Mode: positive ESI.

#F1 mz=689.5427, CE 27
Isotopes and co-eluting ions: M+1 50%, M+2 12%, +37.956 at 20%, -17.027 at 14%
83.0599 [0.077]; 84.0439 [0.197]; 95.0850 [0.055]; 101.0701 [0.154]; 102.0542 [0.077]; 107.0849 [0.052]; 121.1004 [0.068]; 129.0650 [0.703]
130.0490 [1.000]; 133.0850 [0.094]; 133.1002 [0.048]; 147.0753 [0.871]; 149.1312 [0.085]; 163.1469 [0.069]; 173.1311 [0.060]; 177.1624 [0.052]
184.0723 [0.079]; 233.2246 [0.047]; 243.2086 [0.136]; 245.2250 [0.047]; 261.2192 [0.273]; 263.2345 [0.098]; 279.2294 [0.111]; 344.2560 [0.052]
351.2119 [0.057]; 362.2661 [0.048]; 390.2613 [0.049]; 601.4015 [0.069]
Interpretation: C41H73N2O6+; most likely C41H72N2O6 as [M+H]+. No structure assigned. Likely class: Carboxylic acids and derivatives. Confidence 0.88. Retention time: 500 s.
Structure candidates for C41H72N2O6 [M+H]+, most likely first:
CCCCCCCCC=CCCCCCCCC(=O)OC(C)CCCC=CCC=CCCCCCCCC(=O)NC(CCC(N)=O)C(=O)O (in silico), p=7%
CCCCCC=CCC=CC(CCCCCCC(=O)NC(CCC(N)=O)C(=O)O)OC(=O)CCCCCCCC=CCCCCCCCC (in silico), p=5%
not listed, p=88%
Annotated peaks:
m/z 83.0599 C4H7N2+
m/z 84.0439 C4H6NO+
m/z 95.0850 C7H11+
m/z 101.0701 C4H9N2O+
m/z 102.0542 C4H8NO2+
m/z 107.0849 C8H11+
m/z 121.1004 C9H13+
m/z 129.0650 C5H9N2O2+
m/z 130.0490 C5H8NO3+
m/z 133.1002 C10H13+
m/z 147.0753 C5H11N2O3+
m/z 149.1312 C11H17+
m/z 163.1469 C12H19+
m/z 173.1311 C13H17+
m/z 177.1624 C13H21+
m/z 233.2246 C17H29+
m/z 243.2086 C18H27+
m/z 245.2250 C18H29+
m/z 261.2192 C18H29O+
m/z 263.2345 C18H31O+
m/z 279.2294 C18H31O2+
m/z 344.2560 C22H34NO2+
m/z 362.2661 C22H36NO3+
m/z 390.2613 C23H36NO4+

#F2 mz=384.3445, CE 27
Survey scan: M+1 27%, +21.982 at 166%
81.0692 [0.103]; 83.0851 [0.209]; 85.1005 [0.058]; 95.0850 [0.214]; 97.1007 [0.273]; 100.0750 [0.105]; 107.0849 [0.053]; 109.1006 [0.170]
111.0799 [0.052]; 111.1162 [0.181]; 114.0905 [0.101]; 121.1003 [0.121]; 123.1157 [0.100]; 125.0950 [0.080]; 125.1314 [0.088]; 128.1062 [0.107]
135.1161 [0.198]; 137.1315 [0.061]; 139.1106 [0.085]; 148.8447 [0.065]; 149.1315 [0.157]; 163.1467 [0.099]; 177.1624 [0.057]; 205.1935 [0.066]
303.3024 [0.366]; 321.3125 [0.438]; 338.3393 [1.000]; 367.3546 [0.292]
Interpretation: C23H46NO3+; most likely C23H45NO3 as [M+H]+. No structure assigned. A better scan would help confirm this. Confidence 0.85. Retention time: 500 s.
Structure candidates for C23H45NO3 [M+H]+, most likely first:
23-amino-23-oxotricosanoic acid, NC(=O)CCCCCCCCCCCCCCCCCCCCCC(=O)O, p=13%
not listed, p=87%
Annotated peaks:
m/z 81.0692 C6H9+
m/z 83.0851 C6H11+
m/z 85.1005 C6H13+
m/z 95.0850 C7H11+
m/z 97.1007 C7H13+
m/z 100.0750 C5H10NO+
m/z 107.0849 C8H11+
m/z 109.1006 C8H13+
m/z 111.0799 C7H11O+
m/z 111.1162 C8H15+
m/z 114.0905 C6H12NO+
m/z 121.1003 C9H13+
m/z 123.1157 C9H15+
m/z 125.0950 C8H13O+
m/z 125.1314 C9H17+
m/z 128.1062 C7H14NO+
m/z 135.1161 C10H15+
m/z 137.1315 C10H17+
m/z 139.1106 C9H15O+
m/z 149.1315 C11H17+
m/z 163.1467 C12H19+
m/z 177.1624 C13H21+
m/z 205.1935 C15H25+
m/z 303.3024 C22H39+
m/z 321.3125 C22H41O+
m/z 338.3393 C22H44NO+

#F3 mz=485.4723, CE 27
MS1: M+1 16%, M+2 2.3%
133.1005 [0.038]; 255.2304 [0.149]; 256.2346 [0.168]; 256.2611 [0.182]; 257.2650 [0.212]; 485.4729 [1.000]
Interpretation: Ion formula C30H62NO3+; adduct and structure open. What was isolated is the M+1 isotope of that ion. Retention time: 501 s.

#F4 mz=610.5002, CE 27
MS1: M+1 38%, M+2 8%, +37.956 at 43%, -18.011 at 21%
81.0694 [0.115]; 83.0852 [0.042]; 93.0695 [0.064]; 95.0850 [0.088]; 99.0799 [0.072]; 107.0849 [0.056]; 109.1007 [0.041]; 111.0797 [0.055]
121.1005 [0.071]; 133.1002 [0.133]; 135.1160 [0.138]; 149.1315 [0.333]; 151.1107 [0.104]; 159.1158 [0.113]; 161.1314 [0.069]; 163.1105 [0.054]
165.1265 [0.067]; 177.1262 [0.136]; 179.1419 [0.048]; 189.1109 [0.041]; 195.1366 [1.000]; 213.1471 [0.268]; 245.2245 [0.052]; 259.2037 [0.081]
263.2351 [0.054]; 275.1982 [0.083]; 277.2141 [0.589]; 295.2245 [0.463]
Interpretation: C36H68NO6+; most likely C36H64O6 as [M+NH4]+. No structure assigned. Confidence 0.76. Retention time: 501 s.
Annotated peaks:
m/z 81.0694 C6H9+
m/z 83.0852 C6H11+
m/z 93.0695 C7H9+
m/z 95.0850 C7H11+
m/z 99.0799 C6H11O+
m/z 107.0849 C8H11+
m/z 109.1007 C8H13+
m/z 111.0797 C7H11O+
m/z 121.1005 C9H13+
m/z 133.1002 C10H13+
m/z 135.1160 C10H15+
m/z 149.1315 C11H17+
m/z 151.1107 C10H15O+
m/z 159.1158 C12H15+
m/z 161.1314 C12H17+
m/z 163.1105 C11H15O+
m/z 165.1265 C11H17O+
m/z 177.1262 C12H17O+
m/z 179.1419 C12H19O+
m/z 189.1109 C9H17O4+
m/z 195.1366 C12H19O2+
m/z 213.1471 C12H21O3+
m/z 245.2245 C18H29+
m/z 259.2037 C18H27O+
m/z 263.2351 C18H31O+
m/z 275.1982 C18H27O2+
m/z 277.2141 C18H29O2+
m/z 295.2245 C18H31O3+

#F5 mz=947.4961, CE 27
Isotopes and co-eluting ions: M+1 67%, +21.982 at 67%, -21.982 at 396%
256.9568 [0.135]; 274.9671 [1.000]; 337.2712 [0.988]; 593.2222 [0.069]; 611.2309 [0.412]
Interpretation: [M+Na]+ of C45H82O15P2; a weak lead is CCCCCC=CCC=CCCCCCCCC(=O)OCC(O)COP(=O)(O)OCC(O)COP(=O)(O)OCC(O)COC(=O)CCCCCCCC=CCC=CCCCCC or something close to it. Confidence 0.65. Retention time: 501 s.
Structure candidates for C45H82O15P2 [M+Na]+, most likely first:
CCCCCC=CCC=CCCCCCCCC(=O)OCC(O)COP(=O)(O)OCC(O)COP(=O)(O)OCC(O)COC(=O)CCCCCCCC=CCC=CCCCCC, p=65%
not listed, p=35%
Annotated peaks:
m/z 256.9568 C3H8NaO8P2+

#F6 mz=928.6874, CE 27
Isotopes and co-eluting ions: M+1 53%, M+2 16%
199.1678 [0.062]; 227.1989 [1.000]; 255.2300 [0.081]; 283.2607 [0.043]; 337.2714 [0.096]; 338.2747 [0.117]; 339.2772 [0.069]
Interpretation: [M+NH4]+ of C48H94O15; a weak lead is CCCCCCCCCCCC(=O)OCCOCCOCCOCCOCCOCCOCCOCCOCCOCCOCCOCCOC(=O)CCCCCCCCCCC or something close to it. Likely class: Glycerolipids. Confidence 0.52. Retention time: 501 s.
Structure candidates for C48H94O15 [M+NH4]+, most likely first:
CCCCCCCCCCCC(=O)OCCOCCOCCOCCOCCOCCOCCOCCOCCOCCOCCOCCOC(=O)CCCCCCCCCCC, p=52%
CCCCCCCCCCCCCC(=O)OCCOCCOCCOCCOCCOCCOCCOCCOCCOCCOCCOCCOC(=O)CCCCCCCCC (in silico), p=5%
not listed, p=43%
Annotated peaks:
m/z 199.1678 C12H23O2+
m/z 227.1989 C14H27O2+
m/z 255.2300 C16H31O2+
m/z 283.2607 C18H35O2+
m/z 337.2714 C21H37O3+

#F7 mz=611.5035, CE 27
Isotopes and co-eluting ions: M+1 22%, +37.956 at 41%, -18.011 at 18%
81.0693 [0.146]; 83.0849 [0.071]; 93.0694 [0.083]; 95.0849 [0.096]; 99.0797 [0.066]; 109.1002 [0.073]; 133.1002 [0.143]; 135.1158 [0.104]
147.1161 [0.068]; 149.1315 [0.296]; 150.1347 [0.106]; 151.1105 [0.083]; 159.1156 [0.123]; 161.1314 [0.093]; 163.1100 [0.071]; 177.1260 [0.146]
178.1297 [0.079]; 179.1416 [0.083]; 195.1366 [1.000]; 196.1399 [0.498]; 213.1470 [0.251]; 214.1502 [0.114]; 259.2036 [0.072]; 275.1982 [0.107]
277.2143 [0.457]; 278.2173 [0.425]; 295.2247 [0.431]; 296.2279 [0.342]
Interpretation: C36H68NO6+; most likely C36H64O6 as [M+NH4]+. No structure assigned. What was isolated is the M+1 isotope of that ion. Confidence 0.91. Retention time: 501 s.

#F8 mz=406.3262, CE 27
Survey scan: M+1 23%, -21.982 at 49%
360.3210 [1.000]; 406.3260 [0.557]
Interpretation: Ion formula C23H45NNaO3+; adduct and structure open. A better scan would help confirm this. Confidence 0.90. Retention time: 502 s.
Structure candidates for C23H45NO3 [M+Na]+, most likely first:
Serinolamide A, CCCCCCCCCCCCCC=CCCC(=O)N(C)C(CO)COC, p=19%
11-(dodecanoylamino)undecanoic acid, CCCCCCCCCCCC(=O)NCCCCCCCCCCC(=O)O, p=4%
not listed, p=77%
Annotated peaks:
m/z 360.3210 C22H43NNaO+
m/z 406.3260 C23H45NNaO3+ precursor

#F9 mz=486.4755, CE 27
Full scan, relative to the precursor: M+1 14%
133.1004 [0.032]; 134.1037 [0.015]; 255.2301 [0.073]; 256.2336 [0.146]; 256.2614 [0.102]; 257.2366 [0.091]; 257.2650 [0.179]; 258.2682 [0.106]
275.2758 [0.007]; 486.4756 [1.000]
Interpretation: Best ion formula, uncertain: C30H62NO3+. What was isolated is the M+2 isotope of that ion. Retention time: 502 s.

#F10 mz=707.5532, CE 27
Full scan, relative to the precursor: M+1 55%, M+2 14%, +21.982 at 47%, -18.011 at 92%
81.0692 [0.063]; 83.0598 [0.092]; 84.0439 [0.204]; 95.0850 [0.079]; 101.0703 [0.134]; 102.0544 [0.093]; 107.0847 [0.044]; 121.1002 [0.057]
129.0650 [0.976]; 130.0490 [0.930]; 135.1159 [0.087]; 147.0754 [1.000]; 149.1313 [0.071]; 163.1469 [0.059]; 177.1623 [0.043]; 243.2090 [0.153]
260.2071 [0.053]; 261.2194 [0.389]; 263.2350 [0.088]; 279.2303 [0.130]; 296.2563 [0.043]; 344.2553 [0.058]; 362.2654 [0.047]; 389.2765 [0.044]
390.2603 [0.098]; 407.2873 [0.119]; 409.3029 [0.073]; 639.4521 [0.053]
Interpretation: Best ion formula, uncertain: C41H75N2O7+. Confidence 0.59. Retention time: 502 s.
Annotated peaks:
m/z 81.0692 C6H9+
m/z 83.0598 C4H7N2+
m/z 84.0439 C4H6NO+
m/z 95.0850 C7H11+
m/z 101.0703 C4H9N2O+
m/z 102.0544 C4H8NO2+
m/z 107.0847 C8H11+
m/z 121.1002 C9H13+
m/z 129.0650 C5H9N2O2+
m/z 130.0490 C5H8NO3+
m/z 135.1159 C10H15+
m/z 147.0754 C5H11N2O3+
m/z 149.1313 C11H17+
m/z 163.1469 C12H19+
m/z 177.1623 C13H21+
m/z 243.2090 C18H27+
m/z 261.2194 C18H29O+
m/z 263.2350 C18H31O+
m/z 279.2303 C18H31O2+
m/z 296.2563 C18H34NO2+
m/z 344.2553 C22H34NO2+
m/z 362.2654 C22H36NO3+
m/z 389.2765 C23H37N2O3+
m/z 390.2603 C23H36NO4+
m/z 407.2873 C23H39N2O4+
m/z 409.3029 C23H41N2O4+

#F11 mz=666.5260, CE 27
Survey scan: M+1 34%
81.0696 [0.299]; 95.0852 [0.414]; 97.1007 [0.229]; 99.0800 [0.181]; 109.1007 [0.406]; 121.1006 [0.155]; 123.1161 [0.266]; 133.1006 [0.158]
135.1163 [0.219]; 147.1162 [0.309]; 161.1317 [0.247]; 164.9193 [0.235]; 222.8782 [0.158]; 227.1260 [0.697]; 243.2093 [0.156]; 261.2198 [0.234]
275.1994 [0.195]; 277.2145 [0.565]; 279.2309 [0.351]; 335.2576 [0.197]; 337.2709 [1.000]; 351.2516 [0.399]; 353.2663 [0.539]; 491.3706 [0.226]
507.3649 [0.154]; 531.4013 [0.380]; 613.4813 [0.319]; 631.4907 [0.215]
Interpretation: Best ion formula, uncertain: C39H72NO7+. Retention time: 502 s.
Annotated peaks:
m/z 81.0696 C6H9+
m/z 95.0852 C7H11+
m/z 97.1007 C7H13+
m/z 99.0800 C6H11O+
m/z 109.1007 C8H13+
m/z 121.1006 C9H13+
m/z 123.1161 C9H15+
m/z 133.1006 C10H13+
m/z 135.1163 C10H15+
m/z 147.1162 C11H15+
m/z 161.1317 C12H17+
m/z 227.1260 C12H19O4+
m/z 243.2093 C18H27+
m/z 261.2198 C18H29O+
m/z 275.1994 C18H27O2+
m/z 277.2145 C18H29O2+
m/z 279.2309 C18H31O2+
m/z 335.2576 C21H35O3+
m/z 337.2709 C21H37O3+
m/z 351.2516 C21H35O4+
m/z 353.2663 C21H37O4+
m/z 491.3706 C30H51O5+
m/z 507.3649 C30H51O6+
m/z 613.4813 C39H65O5+
m/z 631.4907 C39H67O6+

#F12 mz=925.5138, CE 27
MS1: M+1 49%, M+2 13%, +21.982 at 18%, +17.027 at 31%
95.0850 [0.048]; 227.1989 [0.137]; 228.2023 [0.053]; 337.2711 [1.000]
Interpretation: Likely DLCL 36:4, CCCCCC=CC=CCCCCCCCCC(=O)OCC(O)COP(=O)(O)OCC(O)COP(=O)(O)OCC(O)COC(=O)CCCCCCCCC=CC=CCCCCC or a close isomer (C45H82O15P2, [M+H]+). Likely class: Glycerophospholipids. Confidence 0.74. Retention time: 502 s.
Structure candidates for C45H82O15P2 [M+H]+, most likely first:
DLCL 36:4, CCCCCC=CC=CCCCCCCCCC(=O)OCC(O)COP(=O)(O)OCC(O)COP(=O)(O)OCC(O)COC(=O)CCCCCCCCC=CC=CCCCCC, p=39%
not listed, p=61%
Annotated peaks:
m/z 95.0850 C7H11+
m/z 227.1989 C14H27O2+
m/z 337.2711 C21H37O3+

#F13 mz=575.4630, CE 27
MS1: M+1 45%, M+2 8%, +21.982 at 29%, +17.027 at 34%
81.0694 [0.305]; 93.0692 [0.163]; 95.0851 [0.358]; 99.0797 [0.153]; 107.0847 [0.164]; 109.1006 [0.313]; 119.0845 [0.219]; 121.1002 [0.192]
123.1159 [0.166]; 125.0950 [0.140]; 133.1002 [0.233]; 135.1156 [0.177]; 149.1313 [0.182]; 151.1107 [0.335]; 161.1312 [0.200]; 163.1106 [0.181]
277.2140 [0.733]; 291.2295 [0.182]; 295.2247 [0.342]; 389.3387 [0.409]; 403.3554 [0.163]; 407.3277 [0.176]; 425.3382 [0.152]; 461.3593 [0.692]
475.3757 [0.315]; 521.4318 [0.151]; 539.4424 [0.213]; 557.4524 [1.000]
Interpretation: Best ion formula, uncertain: C36H63O5+. A better scan would help confirm this. Confidence 0.66. Retention time: 503 s.
Annotated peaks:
m/z 81.0694 C6H9+
m/z 93.0692 C7H9+
m/z 95.0851 C7H11+
m/z 99.0797 C6H11O+
m/z 107.0847 C8H11+
m/z 109.1006 C8H13+
m/z 119.0845 C9H11+
m/z 121.1002 C9H13+
m/z 123.1159 C9H15+
m/z 125.0950 C8H13O+
m/z 133.1002 C10H13+
m/z 135.1156 C10H15+
m/z 149.1313 C11H17+
m/z 151.1107 C10H15O+
m/z 161.1312 C12H17+
m/z 163.1106 C11H15O+
m/z 277.2140 C18H29O2+
m/z 291.2295 C19H31O2+
m/z 295.2247 C18H31O3+
m/z 389.3387 C26H45O2+
m/z 403.3554 C27H47O2+
m/z 461.3593 C29H49O4+
m/z 475.3757 C30H51O4+
m/z 521.4318 C36H57O2+
m/z 539.4424 C36H59O3+
m/z 557.4524 C36H61O4+

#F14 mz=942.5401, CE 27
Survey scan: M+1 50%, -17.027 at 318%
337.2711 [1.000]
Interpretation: Best ion formula, uncertain: C45H86NO15P2+. Another ion of the same compound would help confirm this. Confidence 0.79. Retention time: 503 s.
Annotated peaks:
m/z 337.2711 C21H37O3+

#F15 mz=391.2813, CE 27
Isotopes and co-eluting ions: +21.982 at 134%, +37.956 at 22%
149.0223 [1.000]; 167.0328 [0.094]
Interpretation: Best ion formula, uncertain: C22H40NaO4+. Retention time: 503 s.

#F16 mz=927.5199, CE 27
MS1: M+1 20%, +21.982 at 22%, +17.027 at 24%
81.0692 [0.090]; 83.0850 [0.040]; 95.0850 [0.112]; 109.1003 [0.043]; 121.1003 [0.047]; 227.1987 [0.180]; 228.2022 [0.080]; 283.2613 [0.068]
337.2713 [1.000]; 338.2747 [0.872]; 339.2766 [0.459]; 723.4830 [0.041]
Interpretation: Best ion formula, uncertain: C45H83O15P2+. What was isolated is the M+2 isotope of that ion. Retention time: 503 s.

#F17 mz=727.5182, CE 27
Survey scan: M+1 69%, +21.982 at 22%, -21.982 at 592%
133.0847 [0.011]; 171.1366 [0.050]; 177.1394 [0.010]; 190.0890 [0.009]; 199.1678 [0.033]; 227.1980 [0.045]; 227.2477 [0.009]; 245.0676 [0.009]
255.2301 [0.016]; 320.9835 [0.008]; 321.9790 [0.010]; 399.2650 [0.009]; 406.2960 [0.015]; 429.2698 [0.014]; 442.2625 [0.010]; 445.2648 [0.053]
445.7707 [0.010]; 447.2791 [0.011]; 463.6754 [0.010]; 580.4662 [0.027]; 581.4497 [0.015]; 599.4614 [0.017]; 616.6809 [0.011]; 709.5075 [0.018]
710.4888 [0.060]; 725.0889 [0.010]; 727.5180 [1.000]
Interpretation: Losses from the precursor: NH3 to 710.4888. Retention time: 504 s.

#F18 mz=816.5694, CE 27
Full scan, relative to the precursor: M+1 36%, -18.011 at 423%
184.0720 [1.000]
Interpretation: Likely the lipid PC 36:3;O2 (C44H82NO10P, [M+H]+). Confidence 0.79. Retention time: 504 s.
Annotated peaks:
m/z 184.0720 C5H15NO4P+

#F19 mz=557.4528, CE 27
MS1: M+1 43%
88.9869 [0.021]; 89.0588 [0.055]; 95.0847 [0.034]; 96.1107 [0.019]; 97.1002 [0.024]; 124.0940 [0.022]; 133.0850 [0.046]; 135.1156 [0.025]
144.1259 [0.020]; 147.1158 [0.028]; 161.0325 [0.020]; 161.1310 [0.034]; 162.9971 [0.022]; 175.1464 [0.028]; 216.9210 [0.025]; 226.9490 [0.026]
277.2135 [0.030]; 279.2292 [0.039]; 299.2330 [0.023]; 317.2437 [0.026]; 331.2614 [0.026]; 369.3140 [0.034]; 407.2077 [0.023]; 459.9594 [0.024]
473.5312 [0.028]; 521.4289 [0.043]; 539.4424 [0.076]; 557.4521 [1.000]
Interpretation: Best ion formula, uncertain: C36H61O4+. A better scan would help confirm this. Confidence 0.76. Retention time: 504 s.
Annotated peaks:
m/z 88.9869 C2HO4+
m/z 95.0847 C7H11+
m/z 97.1002 C7H13+
m/z 135.1156 C10H15+
m/z 147.1158 C11H15+
m/z 161.1310 C12H17+
m/z 175.1464 C13H19+
m/z 277.2135 C18H29O2+
m/z 279.2292 C18H31O2+
m/z 331.2614 C22H35O2+
m/z 369.3140 C26H41O+
m/z 539.4424 C36H59O3+
m/z 557.4521 C36H61O4+ precursor

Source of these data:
Species: Helicoverpa armigera
Mass spectrometer: Thermo Fusion Tribrid Orbitrap
Sample metadata: method: positive mode; time: late response (48 h); treatment: artificial diet with rCanPI-7 protease inhibitor; material: whole larvae; medium: artificial diet; sample source: Late
Data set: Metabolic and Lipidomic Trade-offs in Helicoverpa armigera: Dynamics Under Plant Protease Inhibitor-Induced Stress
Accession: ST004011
